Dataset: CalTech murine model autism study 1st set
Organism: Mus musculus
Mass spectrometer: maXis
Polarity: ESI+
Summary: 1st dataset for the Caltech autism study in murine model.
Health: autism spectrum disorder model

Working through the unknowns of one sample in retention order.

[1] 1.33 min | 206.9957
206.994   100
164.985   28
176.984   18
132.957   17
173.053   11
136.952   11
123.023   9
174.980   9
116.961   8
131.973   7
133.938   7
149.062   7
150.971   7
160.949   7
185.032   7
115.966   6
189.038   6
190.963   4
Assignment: Precursor loses CH2O to 176.984, C2H2O to 164.985. No formula scored well. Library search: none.

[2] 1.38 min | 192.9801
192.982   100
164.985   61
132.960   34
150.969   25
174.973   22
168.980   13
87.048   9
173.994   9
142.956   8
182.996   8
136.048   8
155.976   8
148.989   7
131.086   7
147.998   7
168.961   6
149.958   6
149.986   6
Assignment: Precursor loses CO to 164.985, C2H2O to 150.969, CO2 to 148.989, C2H4O2 to 132.960. Candidate ion formulas, none certain: C5H5O6S+ 0.24. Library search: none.

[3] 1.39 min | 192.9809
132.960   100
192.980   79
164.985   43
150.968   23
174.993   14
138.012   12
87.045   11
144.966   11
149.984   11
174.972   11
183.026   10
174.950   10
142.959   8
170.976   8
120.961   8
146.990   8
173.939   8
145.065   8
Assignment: Precursor loses CO to 164.985, C2H4O2 to 132.960. Tentative composition C7H7Cl2O2+. Possibly formed in the source.

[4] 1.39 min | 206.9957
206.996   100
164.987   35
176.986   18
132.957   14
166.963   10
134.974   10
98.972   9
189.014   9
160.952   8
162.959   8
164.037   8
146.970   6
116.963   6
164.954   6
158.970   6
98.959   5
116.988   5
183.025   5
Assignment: Precursor loses CH2O to 176.986. No formula scored well. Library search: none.

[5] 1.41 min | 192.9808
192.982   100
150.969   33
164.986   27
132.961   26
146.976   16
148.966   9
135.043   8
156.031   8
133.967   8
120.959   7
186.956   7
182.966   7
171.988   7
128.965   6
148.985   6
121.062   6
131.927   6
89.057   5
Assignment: Precursor loses CO to 164.986, C2H2O to 150.969, CH2O2 to 146.976, C2H4O2 to 132.961. Candidate ion formulas, none certain: C7H7Cl2O2+ 0.32. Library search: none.

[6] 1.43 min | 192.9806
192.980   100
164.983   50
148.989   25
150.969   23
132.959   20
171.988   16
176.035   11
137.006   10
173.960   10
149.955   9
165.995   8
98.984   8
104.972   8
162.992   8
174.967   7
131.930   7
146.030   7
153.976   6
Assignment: Precursor loses C2H2O to 150.969, C2H4O2 to 132.959. Tentative composition C7H7Cl2O2+. Possibly formed in the source.

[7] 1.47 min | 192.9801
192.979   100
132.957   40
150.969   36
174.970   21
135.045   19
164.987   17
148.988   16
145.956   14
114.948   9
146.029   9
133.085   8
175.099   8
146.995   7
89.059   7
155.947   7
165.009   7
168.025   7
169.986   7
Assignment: Precursor loses H2O to 174.970, C2H2O to 150.969. Tentative composition C7H7Cl2O2+. Possibly formed in the source.

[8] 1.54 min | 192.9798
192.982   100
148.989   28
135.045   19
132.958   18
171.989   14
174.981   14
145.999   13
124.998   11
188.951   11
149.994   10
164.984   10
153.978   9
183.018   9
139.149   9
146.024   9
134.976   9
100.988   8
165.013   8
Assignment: Precursor loses CO to 164.984, CO2 to 148.989, C2H4O2 to 132.958. No formula scored well. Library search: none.

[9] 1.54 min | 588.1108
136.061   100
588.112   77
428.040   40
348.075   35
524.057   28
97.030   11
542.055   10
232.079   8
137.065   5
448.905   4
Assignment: Main product ions: 542.055 C16H22N3O14P2+, 524.057 C15H20N5O12P2+, 136.061 C5H6N5+. Tentatively CCOC1OC(COP(=O)(O)OP(=O)(O)OCC2OC(n3cnc4c(N)ncnc43)C(O)C2O)C(O)C1O or a related isomer (C17H27N5O14P2, [M+H]+). Class: Purine nucleotides. Estimated probability 0.66.
Candidates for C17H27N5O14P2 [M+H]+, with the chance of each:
CCOC1OC(COP(=O)(O)OP(=O)(O)OCC2OC(n3cnc4c(N)ncnc43)C(O)C2O)C(O)C1O (0.66)
not listed (0.34)

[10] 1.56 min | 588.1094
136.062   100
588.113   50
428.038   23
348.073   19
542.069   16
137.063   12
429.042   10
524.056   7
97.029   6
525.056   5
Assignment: Precursor loses C2H6O to 542.069. Assigned ions: 542.069 C15H22N5O13P2+, 524.056 C15H20N5O12P2+, 97.029 C5H5O2+. Likely CCOC1OC(COP(=O)(O)OP(=O)(O)OCC2OC(n3cnc4c(N)ncnc43)C(O)C2O)C(O)C1O or a close isomer (C17H27N5O14P2, [M+H]+). Estimated probability 0.71.
Candidates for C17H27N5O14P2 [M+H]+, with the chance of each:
CCOC1OC(COP(=O)(O)OP(=O)(O)OCC2OC(n3cnc4c(N)ncnc43)C(O)C2O)C(O)C1O (0.71)
not listed (0.29)

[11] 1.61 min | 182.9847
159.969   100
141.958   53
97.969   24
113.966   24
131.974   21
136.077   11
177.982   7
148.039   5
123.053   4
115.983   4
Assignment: Likely inorganic or metal-containing ion. Estimated probability 0.80.

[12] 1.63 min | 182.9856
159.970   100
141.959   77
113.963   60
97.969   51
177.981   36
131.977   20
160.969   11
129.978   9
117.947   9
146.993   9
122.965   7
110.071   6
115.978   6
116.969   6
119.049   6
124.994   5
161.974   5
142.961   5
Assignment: Likely inorganic or metal-containing ion. Estimated probability 0.80.

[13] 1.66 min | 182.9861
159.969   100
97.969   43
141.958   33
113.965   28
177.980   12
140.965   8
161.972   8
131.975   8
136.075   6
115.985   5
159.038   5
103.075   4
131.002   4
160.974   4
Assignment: Likely inorganic or metal-containing ion. Estimated probability 0.80.

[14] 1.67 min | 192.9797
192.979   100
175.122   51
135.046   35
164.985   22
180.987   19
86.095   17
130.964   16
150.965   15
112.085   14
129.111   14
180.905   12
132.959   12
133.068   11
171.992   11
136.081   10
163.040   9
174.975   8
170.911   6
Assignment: Precursor loses CO to 164.985, C2H4O2 to 132.959. No formula scored well. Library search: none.

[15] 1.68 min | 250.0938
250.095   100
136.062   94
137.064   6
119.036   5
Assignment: No formula scored well. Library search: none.

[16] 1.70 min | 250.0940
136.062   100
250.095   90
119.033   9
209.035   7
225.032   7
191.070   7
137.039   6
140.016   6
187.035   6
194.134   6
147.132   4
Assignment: Ion C10H12N5O3+, likely [M+H]+ of C10H11N5O3; structure open. This scan alone may not settle the call. Estimated probability 0.76.
Candidates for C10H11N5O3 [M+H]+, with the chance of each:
Nc1ncnc2c1ncn2C1OC(CO)C=C1O (0.08)
Nc1ncnc2c1ncn2C1C=C(O)C(CO)O1 (in silico) (0.05)
Nc1ncnc2c1ncn2C1OC(CO)C2OC21 (0.03)
not listed (0.84)

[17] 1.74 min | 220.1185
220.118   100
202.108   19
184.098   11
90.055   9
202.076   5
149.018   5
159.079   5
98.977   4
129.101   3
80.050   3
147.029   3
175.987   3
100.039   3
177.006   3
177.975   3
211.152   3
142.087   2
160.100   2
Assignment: Precursor loses H2O to 202.108. Fragment formulas: 202.108 C9H16NO4+, 90.055 C3H8NO2+, 80.050 C5H6N+. Ion C9H18NO5+, likely [M+H]+ of C9H17NO5; structure open.

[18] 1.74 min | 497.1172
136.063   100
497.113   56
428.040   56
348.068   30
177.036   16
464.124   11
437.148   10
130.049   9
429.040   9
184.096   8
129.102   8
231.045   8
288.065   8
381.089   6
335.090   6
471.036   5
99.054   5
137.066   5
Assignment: Assigned ions: 130.049 C5H8NO3+, 129.102 C6H13N2O+. Ion C18H22N6O9P+, likely [M+H]+ of C18H21N6O9P; structure open. Estimated probability 0.75.
Candidates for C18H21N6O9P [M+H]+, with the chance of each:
2-Amino-3-hydroxy-4-methylbenzoyl-AMP, Cc1ccc(C(=O)OP(=O)(O)OCC2OC(n3cnc4c(N)ncnc43)C(O)C2O)c(N)c1O (0.43)
Cc1ncc(COP(=O)(O)OC2C(CO)OC(n3cnc4c(N)ncnc43)C2O)c(C=O)c1O (0.06)
not listed (0.51)

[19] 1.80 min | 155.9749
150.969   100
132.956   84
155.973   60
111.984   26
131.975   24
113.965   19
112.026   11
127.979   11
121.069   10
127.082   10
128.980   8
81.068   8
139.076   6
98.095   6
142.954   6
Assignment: Likely inorganic or metal-containing ion. Estimated probability 0.80.

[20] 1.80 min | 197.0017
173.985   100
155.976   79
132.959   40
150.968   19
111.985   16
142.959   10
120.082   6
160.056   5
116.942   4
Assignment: Likely inorganic or metal-containing ion. Estimated probability 0.80.

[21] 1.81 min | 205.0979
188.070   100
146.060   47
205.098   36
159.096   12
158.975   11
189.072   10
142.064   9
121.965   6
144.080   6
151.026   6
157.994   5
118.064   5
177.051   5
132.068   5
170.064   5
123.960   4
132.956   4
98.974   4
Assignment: Precursor loses NH3 to 188.070. [M+H]+ of C11H12N2O2, probably Tryptophan, NC(Cc1c[nH]c2ccccc12)C(=O)O. This scan alone may not settle the call. Estimated probability 0.72.
Candidates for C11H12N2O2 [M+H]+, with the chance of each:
Tryptophan, NC(Cc1c[nH]c2ccccc12)C(=O)O (0.72)
not listed (0.28)

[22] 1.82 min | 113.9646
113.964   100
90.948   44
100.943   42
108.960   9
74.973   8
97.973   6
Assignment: Reads as iron adduct ion (FeC2H4NO+). Estimated probability 0.96.

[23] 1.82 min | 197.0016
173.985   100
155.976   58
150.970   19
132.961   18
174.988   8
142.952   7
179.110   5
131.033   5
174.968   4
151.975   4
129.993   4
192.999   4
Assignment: Likely inorganic or metal-containing ion. Estimated probability 0.80.

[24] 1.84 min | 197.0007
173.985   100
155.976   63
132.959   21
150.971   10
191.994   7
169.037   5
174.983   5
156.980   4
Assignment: Likely inorganic or metal-containing ion. Estimated probability 0.80.

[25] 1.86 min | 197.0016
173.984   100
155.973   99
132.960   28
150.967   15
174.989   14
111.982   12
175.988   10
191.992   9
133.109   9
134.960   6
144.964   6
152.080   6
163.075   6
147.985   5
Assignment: Likely inorganic or metal-containing ion. Estimated probability 0.80.
